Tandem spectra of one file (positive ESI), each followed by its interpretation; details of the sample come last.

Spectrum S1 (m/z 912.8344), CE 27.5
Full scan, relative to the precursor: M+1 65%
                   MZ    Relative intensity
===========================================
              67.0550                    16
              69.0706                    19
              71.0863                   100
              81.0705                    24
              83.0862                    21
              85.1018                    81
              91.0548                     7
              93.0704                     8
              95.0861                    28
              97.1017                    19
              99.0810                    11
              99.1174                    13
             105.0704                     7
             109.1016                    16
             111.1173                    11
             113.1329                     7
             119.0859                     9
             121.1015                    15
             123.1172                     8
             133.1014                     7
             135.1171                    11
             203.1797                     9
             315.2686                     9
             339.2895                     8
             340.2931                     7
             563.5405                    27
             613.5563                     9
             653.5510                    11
By mass alone: 133.1014 C10H13+, 119.0859 C9H11+, 113.1329 C8H17+, 111.1173 C8H15+, 109.1016 C8H13+, 105.0704 C8H9+, 99.1174 C7H15+, 99.0810 C6H11O+, 97.1017 C7H13+, 95.0861 C7H11+, 93.0704 C7H9+, 91.0548 C7H7+, 85.1018 C6H13+, 83.0862 C6H11+, 81.0705 C6H9+, 71.0863 C5H11+, 69.0706 C5H9+, 67.0550 C5H7+. Formula: undetermined. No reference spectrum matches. Observed at 22.4 min.

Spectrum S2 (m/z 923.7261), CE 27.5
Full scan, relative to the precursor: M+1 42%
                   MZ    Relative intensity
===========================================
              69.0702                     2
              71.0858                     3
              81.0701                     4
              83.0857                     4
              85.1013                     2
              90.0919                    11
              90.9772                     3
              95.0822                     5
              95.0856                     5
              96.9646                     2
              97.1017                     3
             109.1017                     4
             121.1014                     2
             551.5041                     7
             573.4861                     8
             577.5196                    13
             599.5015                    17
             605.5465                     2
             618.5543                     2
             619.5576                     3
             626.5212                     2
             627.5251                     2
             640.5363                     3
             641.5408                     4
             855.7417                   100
By mass alone: 95.0856 C7H11+, 90.0919 C4H12NO+. Formula: undetermined. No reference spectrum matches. Observed at 22.2 min.

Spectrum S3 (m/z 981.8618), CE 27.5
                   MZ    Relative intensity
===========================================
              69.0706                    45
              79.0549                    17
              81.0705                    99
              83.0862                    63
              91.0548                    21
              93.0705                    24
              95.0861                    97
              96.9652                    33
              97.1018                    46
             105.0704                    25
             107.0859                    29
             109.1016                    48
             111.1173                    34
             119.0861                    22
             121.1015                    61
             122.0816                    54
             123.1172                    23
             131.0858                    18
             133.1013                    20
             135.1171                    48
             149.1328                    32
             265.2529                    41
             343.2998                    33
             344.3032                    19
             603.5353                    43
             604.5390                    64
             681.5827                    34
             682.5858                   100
Best ion formula, uncertain: C62H113N2O6+. Another ion of the same compound would help confirm this. Observed at 21.6 min.
Assigned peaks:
69.0706 C5H9+
79.0549 C6H7+
81.0705 C6H9+
83.0862 C6H11+
91.0548 C7H7+
93.0705 C7H9+
95.0861 C7H11+
97.1018 C7H13+
105.0704 C8H9+
107.0859 C8H11+
109.1016 C8H13+
111.1173 C8H15+
119.0861 C9H11+
122.0816 C4H12NO3+
131.0858 C10H11+
133.1013 C10H13+
149.1328 C11H17+
265.2529 C18H33O+

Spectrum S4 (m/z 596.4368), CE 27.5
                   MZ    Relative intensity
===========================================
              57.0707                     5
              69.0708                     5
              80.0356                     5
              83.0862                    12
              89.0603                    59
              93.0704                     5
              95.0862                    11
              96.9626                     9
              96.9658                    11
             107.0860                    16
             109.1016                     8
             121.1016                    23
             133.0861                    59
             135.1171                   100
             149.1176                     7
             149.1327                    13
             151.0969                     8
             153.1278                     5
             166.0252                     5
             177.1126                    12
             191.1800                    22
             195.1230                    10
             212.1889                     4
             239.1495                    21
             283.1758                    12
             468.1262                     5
Best ion formula, uncertain: C30H62NO10+. Observed at 21.6 min.
Assigned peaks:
57.0707 C4H9+
69.0708 C5H9+
83.0862 C6H11+
89.0603 C4H9O2+
93.0704 C7H9+
95.0862 C7H11+
107.0860 C8H11+
109.1016 C8H13+
133.0861 C6H13O3+
149.1176 C7H17O3+
149.1327 C11H17+
151.0969 C6H15O4+
153.1278 C10H17O+
177.1126 C8H17O4+
191.1800 C14H23+
195.1230 C8H19O5+
239.1495 C10H23O6+
283.1758 C12H27O7+

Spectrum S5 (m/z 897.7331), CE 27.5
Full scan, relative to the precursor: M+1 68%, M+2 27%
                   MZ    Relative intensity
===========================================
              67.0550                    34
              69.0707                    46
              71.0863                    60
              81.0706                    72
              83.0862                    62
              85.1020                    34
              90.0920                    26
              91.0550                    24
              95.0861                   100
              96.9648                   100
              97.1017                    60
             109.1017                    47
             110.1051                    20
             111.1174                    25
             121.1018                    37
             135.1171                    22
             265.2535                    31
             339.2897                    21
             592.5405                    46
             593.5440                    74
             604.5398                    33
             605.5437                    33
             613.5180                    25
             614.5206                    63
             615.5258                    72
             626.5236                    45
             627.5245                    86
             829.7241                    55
Composition C55H102KO6+; not identified further. Another ion of the same compound would help confirm this. Observed at 21.9 min.
Assigned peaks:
67.0550 C5H7+
69.0707 C5H9+
71.0863 C5H11+
81.0706 C6H9+
83.0862 C6H11+
85.1020 C6H13+
91.0550 C7H7+
95.0861 C7H11+
97.1017 C7H13+
109.1017 C8H13+
111.1174 C8H15+
265.2535 C18H33O+
339.2897 C21H39O3+
593.5440 C40H74K+
605.5437 C41H74K+

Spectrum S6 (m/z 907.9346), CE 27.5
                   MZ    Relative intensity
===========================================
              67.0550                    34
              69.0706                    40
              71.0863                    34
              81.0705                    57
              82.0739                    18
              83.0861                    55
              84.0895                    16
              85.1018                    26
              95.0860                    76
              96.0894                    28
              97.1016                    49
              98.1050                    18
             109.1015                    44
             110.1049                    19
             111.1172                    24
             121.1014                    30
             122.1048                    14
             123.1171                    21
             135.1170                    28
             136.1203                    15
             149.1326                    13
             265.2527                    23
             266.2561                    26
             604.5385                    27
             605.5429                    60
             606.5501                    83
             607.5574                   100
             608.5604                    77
By mass alone: 149.1326 C11H17+, 111.1172 C8H15+, 109.1015 C8H13+, 97.1016 C7H13+, 95.0860 C7H11+, 85.1018 C6H13+, 83.0861 C6H11+, 81.0705 C6H9+, 71.0863 C5H11+, 69.0706 C5H9+, 67.0550 C5H7+. Formula: undetermined. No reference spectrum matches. The spectrum may be mixed. Observed at 22.7 min.

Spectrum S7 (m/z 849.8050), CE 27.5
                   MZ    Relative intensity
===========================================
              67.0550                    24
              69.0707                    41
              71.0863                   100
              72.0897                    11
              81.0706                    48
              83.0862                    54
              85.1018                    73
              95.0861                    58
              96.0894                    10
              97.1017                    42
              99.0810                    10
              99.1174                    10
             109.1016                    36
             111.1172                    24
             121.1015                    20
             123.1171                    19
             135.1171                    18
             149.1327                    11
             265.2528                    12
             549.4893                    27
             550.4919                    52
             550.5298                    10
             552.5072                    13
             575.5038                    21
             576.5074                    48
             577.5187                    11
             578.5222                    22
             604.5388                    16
By mass alone: 149.1327 C11H17+, 111.1172 C8H15+, 109.1016 C8H13+, 99.1174 C7H15+, 99.0810 C6H11O+, 97.1017 C7H13+, 95.0861 C7H11+, 85.1018 C6H13+, 83.0862 C6H11+, 81.0706 C6H9+, 71.0863 C5H11+, 69.0707 C5H9+, 67.0550 C5H7+. Formula: undetermined. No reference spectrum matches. Observed at 22.5 min.

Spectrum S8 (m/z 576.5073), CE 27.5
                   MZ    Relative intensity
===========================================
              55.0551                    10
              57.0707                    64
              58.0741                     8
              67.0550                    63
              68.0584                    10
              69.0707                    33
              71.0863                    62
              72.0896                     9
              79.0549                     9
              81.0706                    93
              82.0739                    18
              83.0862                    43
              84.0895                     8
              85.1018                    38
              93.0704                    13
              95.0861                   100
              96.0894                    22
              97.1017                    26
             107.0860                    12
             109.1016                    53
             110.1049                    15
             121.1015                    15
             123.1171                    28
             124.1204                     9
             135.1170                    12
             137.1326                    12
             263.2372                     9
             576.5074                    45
By mass alone: 137.1326 C10H17+, 109.1016 C8H13+, 107.0860 C8H11+, 97.1017 C7H13+, 95.0861 C7H11+, 93.0704 C7H9+, 85.1018 C6H13+, 83.0862 C6H11+, 81.0706 C6H9+, 79.0549 C6H7+, 71.0863 C5H11+, 69.0707 C5H9+, 67.0550 C5H7+, 57.0707 C4H9+, 55.0551 C4H7+. Formula: undetermined. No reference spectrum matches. Observed at 22.0 min.

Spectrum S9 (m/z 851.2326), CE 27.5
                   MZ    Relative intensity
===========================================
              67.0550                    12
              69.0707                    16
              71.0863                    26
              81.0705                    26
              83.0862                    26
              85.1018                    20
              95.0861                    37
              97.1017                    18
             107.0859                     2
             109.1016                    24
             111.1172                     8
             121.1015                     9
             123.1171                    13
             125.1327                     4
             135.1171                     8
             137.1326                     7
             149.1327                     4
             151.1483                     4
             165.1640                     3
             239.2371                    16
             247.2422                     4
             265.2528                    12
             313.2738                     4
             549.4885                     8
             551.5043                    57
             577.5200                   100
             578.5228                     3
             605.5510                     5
By mass alone: 137.1326 C10H17+, 111.1172 C8H15+, 109.1016 C8H13+, 97.1017 C7H13+, 95.0861 C7H11+, 85.1018 C6H13+, 83.0862 C6H11+, 81.0705 C6H9+, 71.0863 C5H11+, 69.0707 C5H9+, 67.0550 C5H7+. Formula: undetermined. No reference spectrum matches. The spectrum may be mixed. Observed at 21.9 min.

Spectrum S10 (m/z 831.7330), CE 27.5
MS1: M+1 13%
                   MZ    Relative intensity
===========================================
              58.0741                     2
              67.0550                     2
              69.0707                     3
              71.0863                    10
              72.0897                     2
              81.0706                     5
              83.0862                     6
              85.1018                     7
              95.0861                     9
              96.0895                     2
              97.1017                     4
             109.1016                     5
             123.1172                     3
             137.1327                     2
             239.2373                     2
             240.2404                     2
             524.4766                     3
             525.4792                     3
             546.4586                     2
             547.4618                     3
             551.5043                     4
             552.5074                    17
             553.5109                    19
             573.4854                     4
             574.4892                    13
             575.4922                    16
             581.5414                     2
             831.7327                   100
By mass alone: 137.1327 C10H17+, 109.1016 C8H13+, 97.1017 C7H13+, 95.0861 C7H11+, 85.1018 C6H13+, 83.0862 C6H11+, 81.0706 C6H9+, 71.0863 C5H11+, 69.0707 C5H9+, 67.0550 C5H7+. Formula: undetermined. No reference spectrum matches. Observed at 22.0 min.

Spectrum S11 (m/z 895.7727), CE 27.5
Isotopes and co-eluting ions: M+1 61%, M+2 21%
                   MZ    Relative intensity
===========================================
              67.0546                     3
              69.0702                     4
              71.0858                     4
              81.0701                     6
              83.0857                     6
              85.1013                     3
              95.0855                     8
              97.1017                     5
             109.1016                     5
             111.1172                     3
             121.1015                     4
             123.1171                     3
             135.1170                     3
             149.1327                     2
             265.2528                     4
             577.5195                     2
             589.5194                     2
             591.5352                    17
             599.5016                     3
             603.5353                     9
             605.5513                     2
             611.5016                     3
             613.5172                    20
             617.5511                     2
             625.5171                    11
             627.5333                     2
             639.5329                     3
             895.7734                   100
Composition C56H104NaO6+; not identified further. Likely class: Glycerolipids. Observed at 22.2 min.
Assigned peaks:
67.0546 C5H7+
69.0702 C5H9+
71.0858 C5H11+
81.0701 C6H9+
83.0857 C6H11+
85.1013 C6H13+
95.0855 C7H11+
97.1017 C7H13+
109.1016 C8H13+
111.1172 C8H15+
149.1327 C11H17+
577.5195 C35H70NaO4+
589.5194 C36H70NaO4+
591.5352 C36H72NaO4+
599.5016 C37H68NaO4+
611.5016 C38H68NaO4+
627.5333 C39H72NaO4+
639.5329 C40H72NaO4+
895.7734 C56H104NaO6+ (precursor)

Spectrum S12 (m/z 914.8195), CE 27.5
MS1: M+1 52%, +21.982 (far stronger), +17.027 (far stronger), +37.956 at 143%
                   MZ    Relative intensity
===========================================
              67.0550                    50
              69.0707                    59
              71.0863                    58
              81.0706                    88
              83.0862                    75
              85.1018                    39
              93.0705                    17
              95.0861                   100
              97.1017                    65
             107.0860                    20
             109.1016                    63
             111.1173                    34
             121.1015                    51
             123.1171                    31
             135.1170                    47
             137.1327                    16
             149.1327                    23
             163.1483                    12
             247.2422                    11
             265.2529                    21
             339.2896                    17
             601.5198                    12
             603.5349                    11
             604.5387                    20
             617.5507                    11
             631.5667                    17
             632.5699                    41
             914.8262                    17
Best ion formula, uncertain: C58H108NO6+. Observed at 22.4 min.
Assigned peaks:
67.0550 C5H7+
69.0707 C5H9+
71.0863 C5H11+
81.0706 C6H9+
83.0862 C6H11+
85.1018 C6H13+
93.0705 C7H9+
95.0861 C7H11+
97.1017 C7H13+
107.0860 C8H11+
109.1016 C8H13+
111.1173 C8H15+
137.1327 C10H17+
149.1327 C11H17+
163.1483 C12H19+
247.2422 C18H31+
265.2529 C18H33O+
601.5198 C39H69O4+
631.5667 C41H75O4+
914.8262 C58H108NO6+ (precursor)

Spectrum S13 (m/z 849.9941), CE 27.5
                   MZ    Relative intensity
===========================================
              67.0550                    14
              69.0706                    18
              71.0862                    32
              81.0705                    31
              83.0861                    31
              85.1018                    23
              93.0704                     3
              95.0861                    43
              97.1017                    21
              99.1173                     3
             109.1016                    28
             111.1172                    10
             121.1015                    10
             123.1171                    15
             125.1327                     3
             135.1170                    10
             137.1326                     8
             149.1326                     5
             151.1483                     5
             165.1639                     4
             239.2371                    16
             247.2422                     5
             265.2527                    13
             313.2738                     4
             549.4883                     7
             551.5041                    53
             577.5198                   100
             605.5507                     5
By mass alone: 137.1326 C10H17+, 111.1172 C8H15+, 109.1016 C8H13+, 97.1017 C7H13+, 95.0861 C7H11+, 85.1018 C6H13+, 83.0861 C6H11+, 81.0705 C6H9+, 71.0862 C5H11+, 69.0706 C5H9+, 67.0550 C5H7+. Formula: undetermined. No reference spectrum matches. The spectrum may be mixed. Observed at 21.8 min.

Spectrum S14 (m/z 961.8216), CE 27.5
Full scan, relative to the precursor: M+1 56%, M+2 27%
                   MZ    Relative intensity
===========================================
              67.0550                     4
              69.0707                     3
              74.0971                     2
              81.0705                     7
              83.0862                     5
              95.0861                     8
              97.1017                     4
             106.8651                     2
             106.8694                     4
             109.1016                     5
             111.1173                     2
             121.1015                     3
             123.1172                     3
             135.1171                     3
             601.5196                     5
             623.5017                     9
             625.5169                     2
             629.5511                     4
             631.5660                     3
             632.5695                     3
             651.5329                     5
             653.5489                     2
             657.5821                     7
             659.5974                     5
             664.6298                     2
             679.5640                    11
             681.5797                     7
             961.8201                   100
Composition C61H110NaO6+; not identified further. Likely class: Glycerolipids. Observed at 22.4 min.
Assigned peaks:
67.0550 C5H7+
69.0707 C5H9+
81.0705 C6H9+
83.0862 C6H11+
95.0861 C7H11+
97.1017 C7H13+
109.1016 C8H13+
111.1173 C8H15+
623.5017 C39H68NaO4+
631.5660 C39H76NaO4+
651.5329 C41H72NaO4+
653.5489 C41H74NaO4+
657.5821 C41H78NaO4+
659.5974 C41H80NaO4+
961.8201 C61H110NaO6+ (precursor)

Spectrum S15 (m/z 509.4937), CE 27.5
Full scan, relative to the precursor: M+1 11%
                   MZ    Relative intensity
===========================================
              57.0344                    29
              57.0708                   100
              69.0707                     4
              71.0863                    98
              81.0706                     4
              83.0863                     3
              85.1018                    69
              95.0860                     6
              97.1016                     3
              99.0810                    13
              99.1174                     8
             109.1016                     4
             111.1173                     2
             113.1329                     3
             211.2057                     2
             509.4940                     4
Best ion formula, uncertain: C33H65O3+. Observed at 22.5 min.
Assigned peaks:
57.0344 C3H5O+
57.0708 C4H9+
69.0707 C5H9+
71.0863 C5H11+
85.1018 C6H13+
95.0860 C7H11+
99.0810 C6H11O+
99.1174 C7H15+
509.4940 C33H65O3+ (precursor)

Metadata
Sample origin: Homo sapiens
Instrument: Thermo Q Exactive Orbitrap
Study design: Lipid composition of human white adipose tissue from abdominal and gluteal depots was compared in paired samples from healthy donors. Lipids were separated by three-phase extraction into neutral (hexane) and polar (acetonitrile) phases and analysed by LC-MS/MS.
Extract: hexane phase (neutral lipids)
Material: adipose tissue
Clinical group: healthy
This injection: sample source: Abdominal WAT; extraction phase: HEX
Dataset: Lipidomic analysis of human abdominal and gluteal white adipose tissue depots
